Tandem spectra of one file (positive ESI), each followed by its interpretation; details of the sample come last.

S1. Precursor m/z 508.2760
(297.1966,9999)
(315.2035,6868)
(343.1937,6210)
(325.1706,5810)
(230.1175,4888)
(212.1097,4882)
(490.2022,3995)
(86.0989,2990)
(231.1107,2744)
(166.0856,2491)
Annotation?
Not annotated. Eluted at 12.0 min.

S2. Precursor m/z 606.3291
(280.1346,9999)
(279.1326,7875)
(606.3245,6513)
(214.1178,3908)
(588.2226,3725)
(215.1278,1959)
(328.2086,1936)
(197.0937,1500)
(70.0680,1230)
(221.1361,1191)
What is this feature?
Likely formula C29H44N6O8 ([M+H]+, ion C29H45N6O8+). The selected precursor is its M+1 isotope peak. Eluted at 12.0 min.

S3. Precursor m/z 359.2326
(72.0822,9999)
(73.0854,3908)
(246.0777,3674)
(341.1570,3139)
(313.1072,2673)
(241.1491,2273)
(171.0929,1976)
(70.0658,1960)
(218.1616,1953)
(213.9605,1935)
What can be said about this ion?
Ion formula probably C21H31N2O3+. Eluted at 12.2 min.

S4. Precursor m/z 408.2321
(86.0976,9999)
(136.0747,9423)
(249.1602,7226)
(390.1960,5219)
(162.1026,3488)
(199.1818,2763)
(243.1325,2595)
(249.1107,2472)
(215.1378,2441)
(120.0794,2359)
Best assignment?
Likely formula C20H30N4O5 ([M+H]+, ion C20H31N4O5+). Likely class: Polypeptides. The selected precursor is its M+1 isotope peak. Eluted at 12.0 min.

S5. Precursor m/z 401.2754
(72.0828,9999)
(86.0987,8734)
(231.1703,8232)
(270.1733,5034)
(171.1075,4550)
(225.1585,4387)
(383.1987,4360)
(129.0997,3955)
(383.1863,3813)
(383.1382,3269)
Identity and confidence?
Not annotated. Eluted at 12.1 min.

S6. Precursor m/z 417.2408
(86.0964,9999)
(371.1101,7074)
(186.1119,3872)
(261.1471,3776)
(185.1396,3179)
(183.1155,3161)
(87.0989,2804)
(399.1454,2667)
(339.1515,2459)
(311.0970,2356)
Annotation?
Fragments with one fitting formula: 86.0964 C5H12N+. Commonly read as 86.0964 (leucine or isoleucine immonium), though other structures fit. Eluted at 12.0 min.

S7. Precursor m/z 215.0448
(170.0235,9999)
(114.0338,7602)
(188.0312,3540)
(144.0443,1810) [C9H6NO+ loss of C2HNO2]
(89.0382,1119) [C7H5+ loss of C4H2N2O3]
(197.0430,983)
(169.0405,771)
(116.0504,696) [C8H6N+ loss of C3HNO3]
(142.0322,642)
(72.0833,640)
Best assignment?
Ion formula probably C11H7N2O3+. Eluted at 11.9 min.

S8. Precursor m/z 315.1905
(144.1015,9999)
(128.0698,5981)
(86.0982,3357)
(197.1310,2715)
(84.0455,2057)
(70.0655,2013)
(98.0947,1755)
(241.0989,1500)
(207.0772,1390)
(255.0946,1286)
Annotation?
Fragments with one fitting formula: 84.0455 C4H6NO+, 70.0655 C4H8N+. Commonly read as 84.0455 (glutamate or glutamine fragment), 70.0655 (proline immonium), though other structures fit. Eluted at 12.1 min.

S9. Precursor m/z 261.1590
(81.0346,9999) [C5H5O+ loss of C10H16N2O]
(261.1616,2196) [C15H21N2O2+ precursor]
(131.0595,1750) [C8H7N2+ loss of C7H14O2]
(53.0419,1484)
(233.1600,1297)
(80.0530,1140)
(215.1096,997)
(184.0762,922) [C12H10NO+ loss of C3H11NO]
(130.0470,872)
(110.0615,713)
Identity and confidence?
Likely formula C15H20N2O2 ([M+H]+, ion C15H21N2O2+). Eluted at 11.9 min.

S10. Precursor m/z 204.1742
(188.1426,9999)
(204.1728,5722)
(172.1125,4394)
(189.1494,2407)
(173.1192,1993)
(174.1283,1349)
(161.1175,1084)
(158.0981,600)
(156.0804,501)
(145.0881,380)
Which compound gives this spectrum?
Fragments with one fitting formula: 174.1283 C12H16N+. Eluted at 12.0 min.

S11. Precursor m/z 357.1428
(357.1379,9999)
(311.1877,7965)
(226.0998,4764)
(210.0682,4754)
(115.0418,3518)
(339.1449,2917)
(208.0981,2774) [C11H14NO3+ loss of C8H7NO2]
(163.1220,2601) [C10H15N2+ loss of C9H6O5]
(203.0726,2256)
(311.2098,2196)
What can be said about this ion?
Ion formula C19H21N2O5+; adduct and structure open. This ion alone may not settle the call. Eluted at 12.1 min.

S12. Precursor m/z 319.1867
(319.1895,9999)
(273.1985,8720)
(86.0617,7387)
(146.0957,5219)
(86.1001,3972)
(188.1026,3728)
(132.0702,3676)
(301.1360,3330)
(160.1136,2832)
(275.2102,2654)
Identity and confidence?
Unassigned. Eluted at 11.9 min.

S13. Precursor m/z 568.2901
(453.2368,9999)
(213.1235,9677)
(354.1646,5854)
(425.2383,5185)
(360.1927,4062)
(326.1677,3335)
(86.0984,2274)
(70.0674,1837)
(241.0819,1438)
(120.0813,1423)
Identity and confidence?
Fragments with one fitting formula: 120.0813 C8H10N+. Eluted at 12.0 min.

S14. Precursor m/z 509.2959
(241.1548,9999)
(144.1000,6927)
(491.1992,5335)
(338.2099,4627)
(269.1568,2154) [C10H22N4NaO3+]
(313.1173,1549)
(213.1318,1437) [C7H18N4NaO2+]
(476.1591,1432)
(346.1382,1221)
(70.0670,1190)
Identity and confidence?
Ion formula probably C23H42N4NaO7+. This ion alone may not settle the call. Eluted at 12.1 min.

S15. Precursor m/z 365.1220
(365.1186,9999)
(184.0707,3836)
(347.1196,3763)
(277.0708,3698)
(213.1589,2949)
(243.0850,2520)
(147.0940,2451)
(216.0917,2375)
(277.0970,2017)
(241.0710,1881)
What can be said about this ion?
Not annotated. Eluted at 12.1 min.

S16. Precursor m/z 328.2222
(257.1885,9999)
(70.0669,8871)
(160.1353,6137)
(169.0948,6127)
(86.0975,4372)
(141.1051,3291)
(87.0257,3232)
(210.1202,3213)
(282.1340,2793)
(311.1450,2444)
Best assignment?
Likely formula C16H29N3O4 ([M+H]+, ion C16H30N3O4+). Much of the strong signal is not assigned to this ion. Eluted at 12.1 min.

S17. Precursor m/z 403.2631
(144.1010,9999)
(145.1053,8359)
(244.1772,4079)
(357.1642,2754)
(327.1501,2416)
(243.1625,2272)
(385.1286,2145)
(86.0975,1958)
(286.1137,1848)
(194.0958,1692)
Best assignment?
Fragments with one fitting formula: 86.0975 C5H12N+. Commonly read as 86.0975 (leucine or isoleucine immonium), though other structures fit. Eluted at 12.1 min.

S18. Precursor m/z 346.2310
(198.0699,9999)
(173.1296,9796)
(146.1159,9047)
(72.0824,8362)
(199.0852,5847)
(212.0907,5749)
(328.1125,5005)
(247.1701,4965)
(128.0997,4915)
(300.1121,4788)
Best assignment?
Unknown. Eluted at 12.1 min.

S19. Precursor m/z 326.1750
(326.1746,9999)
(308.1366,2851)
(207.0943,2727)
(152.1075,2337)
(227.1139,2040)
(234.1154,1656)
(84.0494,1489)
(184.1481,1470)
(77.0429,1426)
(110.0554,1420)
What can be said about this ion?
Ion formula probably C20H24NO3+. Eluted at 11.8 min.

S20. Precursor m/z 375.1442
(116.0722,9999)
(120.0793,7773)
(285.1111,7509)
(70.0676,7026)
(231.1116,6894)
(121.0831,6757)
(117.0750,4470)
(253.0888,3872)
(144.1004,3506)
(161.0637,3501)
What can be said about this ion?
Unknown. Eluted at 12.1 min.

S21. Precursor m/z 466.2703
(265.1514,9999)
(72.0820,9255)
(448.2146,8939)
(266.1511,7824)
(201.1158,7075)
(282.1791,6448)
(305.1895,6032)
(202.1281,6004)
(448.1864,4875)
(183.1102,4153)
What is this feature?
Ion formula probably C23H37N4O6+. The selected precursor is its M+1 isotope peak. Eluted at 12.0 min.

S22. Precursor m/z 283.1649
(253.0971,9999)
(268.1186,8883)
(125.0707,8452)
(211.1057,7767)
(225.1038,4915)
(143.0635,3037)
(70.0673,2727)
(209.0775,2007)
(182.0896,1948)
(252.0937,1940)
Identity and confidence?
Ion formula probably C14H23N2O4+. This ion alone may not settle the call. Much of the strong signal is not assigned to this ion. Eluted at 11.9 min.

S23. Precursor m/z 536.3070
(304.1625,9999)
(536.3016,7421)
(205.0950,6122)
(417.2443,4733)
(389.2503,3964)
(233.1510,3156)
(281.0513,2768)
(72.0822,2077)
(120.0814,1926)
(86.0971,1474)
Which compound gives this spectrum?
Fragments with one fitting formula: 120.0814 C8H10N+, 86.0971 C5H12N+. Commonly read as 120.0814 (phenylalanine immonium), though other structures fit. Eluted at 12.0 min.

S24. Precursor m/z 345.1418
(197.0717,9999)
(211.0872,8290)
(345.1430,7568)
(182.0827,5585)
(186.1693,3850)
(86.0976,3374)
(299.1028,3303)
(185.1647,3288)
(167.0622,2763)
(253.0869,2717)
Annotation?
Fragments with one fitting formula: 86.0976 C5H12N+. Commonly read as 86.0976 (leucine or isoleucine immonium), though other structures fit. Eluted at 12.1 min.

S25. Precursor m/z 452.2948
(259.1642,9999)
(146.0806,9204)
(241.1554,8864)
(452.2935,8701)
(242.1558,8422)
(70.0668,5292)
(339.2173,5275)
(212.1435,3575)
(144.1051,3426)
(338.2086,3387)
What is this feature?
Fragments with one fitting formula: 146.0806 C6H12NO3+. Eluted at 11.8 min.

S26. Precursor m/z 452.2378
(146.0817,9999) [C6H12NO3+]
(259.1675,9223)
(100.0757,4870) [C5H10NO+]
(287.1641,4563) [C18H23O3+ loss of C4H11N3O4]
(241.1493,3073)
(339.2002,2568)
(86.0976,2245) [C5H12N+]
(434.1689,2156)
(242.1647,1960) [C15H20N3+]
(156.0624,1849)
Best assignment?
Likely formula C22H33N3O7 ([M+H]+, ion C22H34N3O7+). Likely class: Carboxylic acids and derivatives. Eluted at 11.9 min.

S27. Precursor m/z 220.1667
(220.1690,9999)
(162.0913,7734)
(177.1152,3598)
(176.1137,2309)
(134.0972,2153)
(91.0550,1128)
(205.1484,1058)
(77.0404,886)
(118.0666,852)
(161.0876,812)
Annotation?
Unknown. Eluted at 12.2 min.

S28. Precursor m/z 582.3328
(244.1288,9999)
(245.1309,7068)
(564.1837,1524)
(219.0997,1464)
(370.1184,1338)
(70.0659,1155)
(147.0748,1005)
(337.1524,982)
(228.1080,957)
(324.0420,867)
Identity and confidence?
Likely formula C27H44N6O8 ([M+H]+, ion C27H45N6O8+). Likely class: Polypeptides. The selected precursor is its M+1 isotope peak. Eluted at 12.2 min.

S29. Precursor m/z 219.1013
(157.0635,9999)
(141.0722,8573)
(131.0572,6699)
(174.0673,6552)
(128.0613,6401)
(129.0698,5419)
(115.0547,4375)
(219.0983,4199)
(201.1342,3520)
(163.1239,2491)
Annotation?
Ion formula C13H15O3+; adduct and structure open. Eluted at 11.8 min.

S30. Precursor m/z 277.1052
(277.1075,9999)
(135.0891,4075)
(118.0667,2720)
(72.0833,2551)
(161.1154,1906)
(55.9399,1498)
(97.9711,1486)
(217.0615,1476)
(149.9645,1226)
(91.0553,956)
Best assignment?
Fragments with one fitting formula: 91.0553 C7H7+. Commonly read as 91.0553 (benzyl or tropylium), though other structures fit. Eluted at 12.0 min.

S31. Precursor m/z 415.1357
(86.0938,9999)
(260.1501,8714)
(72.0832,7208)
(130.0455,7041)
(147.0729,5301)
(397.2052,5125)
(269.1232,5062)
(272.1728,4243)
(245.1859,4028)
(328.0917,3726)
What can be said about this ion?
Not annotated. Eluted at 12.1 min.

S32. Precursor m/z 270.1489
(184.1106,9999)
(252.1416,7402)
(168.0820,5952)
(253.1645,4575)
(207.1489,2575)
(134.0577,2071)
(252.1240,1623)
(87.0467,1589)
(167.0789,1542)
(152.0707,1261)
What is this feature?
Likely formula C17H19NO2 ([M+H]+, ion C17H20NO2+). Eluted at 12.1 min.

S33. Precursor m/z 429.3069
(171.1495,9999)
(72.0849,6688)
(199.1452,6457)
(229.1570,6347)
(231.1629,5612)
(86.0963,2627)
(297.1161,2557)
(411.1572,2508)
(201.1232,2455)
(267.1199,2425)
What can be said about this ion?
Fragments with one fitting formula: 86.0963 C5H12N+. Commonly read as 86.0963 (leucine or isoleucine immonium), though other structures fit. Eluted at 12.1 min.

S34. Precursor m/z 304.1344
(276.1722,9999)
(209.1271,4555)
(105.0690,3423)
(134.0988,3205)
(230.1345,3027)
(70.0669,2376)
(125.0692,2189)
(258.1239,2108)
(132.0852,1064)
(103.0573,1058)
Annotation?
Mass differences fit C2H2O3 to 230.1345. Eluted at 12.1 min.

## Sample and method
Source given for the study: vinegar
Acquired on: Agilent 5977B,  TripleTOF5600
Material: commercial vinegar
Data set: Comprehensive Metabolomic Comparison of Five Cereal Vinegars Using Non-Targeted and Chemical Isotope Labeling LC-MS Analysis
